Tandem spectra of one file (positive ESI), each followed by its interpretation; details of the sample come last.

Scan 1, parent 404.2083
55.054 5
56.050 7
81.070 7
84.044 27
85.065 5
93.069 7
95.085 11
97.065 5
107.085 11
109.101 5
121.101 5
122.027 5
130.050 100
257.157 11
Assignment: Low-mass fragments fit 130.050 C5H8NO3+, 109.101 C8H13+, 107.085 C8H11+, 95.085 C7H11+, 93.069 C7H9+, 84.044 C4H6NO+, 81.070 C6H9+, 56.050 C3H6N+. Tentative formulas, best first: C19H34NO6S+, score 0.22. Retention 317 s.

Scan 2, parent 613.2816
126.022 81 C2H8NO3S+
157.101 14 C12H13+
159.117 12 C12H15+
199.148 14 C15H19+
208.064 14 C7H14NO4S+
209.132 24
213.163 12 C16H21+
227.143 18 C16H19O+
319.241 22
337.252 37
462.266 100 C22H40NO9+
480.276 63 C22H42NO10+
498.287 48
516.298 19 C26H46NO7S+ (H3NO3S lost)
Assignment: Tentatively 3-Sulfocholyltaurine, CC(CCC(=O)NCCS(=O)(=O)O)C1CCC2C3C(O)CC4CC(OS(=O)(=O)O)CCC4(C)C3CC(O)C12C or a related isomer (C26H45NO10S2, [M+NH4]+). Likely class: Steroids and steroid derivatives. Estimated probability 0.52. Retention 314 s.
Possible structures for C26H45NO10S2 [M+NH4]+ (probability): 3-Sulfocholyltaurine, CC(CCC(=O)NCCS(=O)(=O)O)C1CCC2C3C(O)CC4CC(OS(=O)(=O)O)CCC4(C)C3CC(O)C12C, p=0.26; CC(CCC(=O)NCCS(=O)(=O)O)C1CCC2C3C(OS(=O)(=O)O)CC4CC(O)CCC4(C)C3CC(O)C12C, p=0.16; none of these, p=0.58

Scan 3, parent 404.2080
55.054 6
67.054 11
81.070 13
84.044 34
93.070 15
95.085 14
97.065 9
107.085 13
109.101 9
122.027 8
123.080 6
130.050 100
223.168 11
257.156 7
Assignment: Low-mass fragments fit 130.050 C5H8NO3+, 109.101 C8H13+, 107.085 C8H11+, 95.085 C7H11+, 93.070 C7H9+, 84.044 C4H6NO+, 81.070 C6H9+, 67.054 C5H7+, 55.054 C4H7+. Tentative formulas, best first: C22H30NO6+, score 0.25. Retention 324 s.

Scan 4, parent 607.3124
120.081 5 C8H10N+
124.075 16 C7H10NO+
136.076 5 C8H10NO+
138.091 6 C8H12NO+
164.070 13 C9H10NO2+
180.102 100 C10H14NO2+
182.081 6 C9H12NO3+
303.169 48 C17H23N2O3+
482.229 15
Assignment: C33H43N4O7+; most likely C33H42N4O7 as [M+H]+. No structure assigned. Likely class: Tetrapyrroles and derivatives. Estimated probability 0.81. Retention 323 s.

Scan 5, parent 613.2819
105.070 11 C8H9+
126.022 61 C2H8NO3S+
145.101 11 C11H13+
159.117 13 C12H15+
199.148 13 C15H19+
208.063 12 C7H14NO4S+
209.132 24
227.143 16 C16H19O+
319.242 17
337.252 32
462.266 100 C22H40NO9+
480.277 59 C22H42NO10+
498.287 41
516.298 18 C26H46NO7S+ (H3NO3S lost)
Assignment: Tentatively 3-Sulfocholyltaurine, CC(CCC(=O)NCCS(=O)(=O)O)C1CCC2C3C(O)CC4CC(OS(=O)(=O)O)CCC4(C)C3CC(O)C12C or a related isomer (C26H45NO10S2, [M+NH4]+). Likely class: Steroids and steroid derivatives. Estimated probability 0.52. Retention 321 s.
Possible structures for C26H45NO10S2 [M+NH4]+ (probability): 3-Sulfocholyltaurine, CC(CCC(=O)NCCS(=O)(=O)O)C1CCC2C3C(O)CC4CC(OS(=O)(=O)O)CCC4(C)C3CC(O)C12C, p=0.26; CC(CCC(=O)NCCS(=O)(=O)O)C1CCC2C3C(OS(=O)(=O)O)CC4CC(O)CCC4(C)C3CC(O)C12C, p=0.16; none of these, p=0.58

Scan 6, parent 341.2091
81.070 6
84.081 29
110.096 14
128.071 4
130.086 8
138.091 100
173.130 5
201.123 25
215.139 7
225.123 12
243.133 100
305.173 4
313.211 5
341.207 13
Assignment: Low-mass fragments fit 110.096 C7H12N+, 84.081 C5H10N+, 81.070 C6H9+. Retention 322 s.

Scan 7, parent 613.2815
126.022 62 C2H8NO3S+
157.101 12 C12H13+
159.117 11 C12H15+
199.147 13 C15H19+
208.064 13 C7H14NO4S+
209.132 22
213.163 13 C16H21+
227.143 15 C16H19O+
319.241 18
337.251 35
462.266 100
480.277 60 C22H42NO10+
498.287 45
516.297 19 C26H46NO7S+ (H3NO3S lost)
Assignment: Tentatively 3-Sulfocholyltaurine, CC(CCC(=O)NCCS(=O)(=O)O)C1CCC2C3C(O)CC4CC(OS(=O)(=O)O)CCC4(C)C3CC(O)C12C or a related isomer (C26H45NO10S2, [M+NH4]+). Likely class: Steroids and steroid derivatives. Estimated probability 0.52. Retention 318 s.
Possible structures for C26H45NO10S2 [M+NH4]+ (probability): 3-Sulfocholyltaurine, CC(CCC(=O)NCCS(=O)(=O)O)C1CCC2C3C(O)CC4CC(OS(=O)(=O)O)CCC4(C)C3CC(O)C12C, p=0.26; CC(CCC(=O)NCCS(=O)(=O)O)C1CCC2C3C(OS(=O)(=O)O)CC4CC(O)CCC4(C)C3CC(O)C12C, p=0.16; none of these, p=0.58

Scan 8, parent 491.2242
67.054 5 C5H7+
70.029 8 C3H4NO+
79.054 6 C6H7+
81.070 5 C6H9+
88.039 100 C3H6NO2+
91.054 8 C7H7+
93.070 4 C7H9+
105.070 8 C8H9+
119.085 7 C9H11+
120.011 7 C3H6NO2S+
133.101 4 C10H13+
189.164 5 C14H21+
402.175 28 C19H32NO4S2+ (C3H7NO2 lost)
491.223 22 precursor
Assignment: C22H39N2O6S2+; most likely C22H38N2O6S2 as [M+H]+. No structure assigned. Estimated probability 0.75. Retention 323 s.

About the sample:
Sample origin: Mus musculus
Mass spectrometer: Q Exactive
Study: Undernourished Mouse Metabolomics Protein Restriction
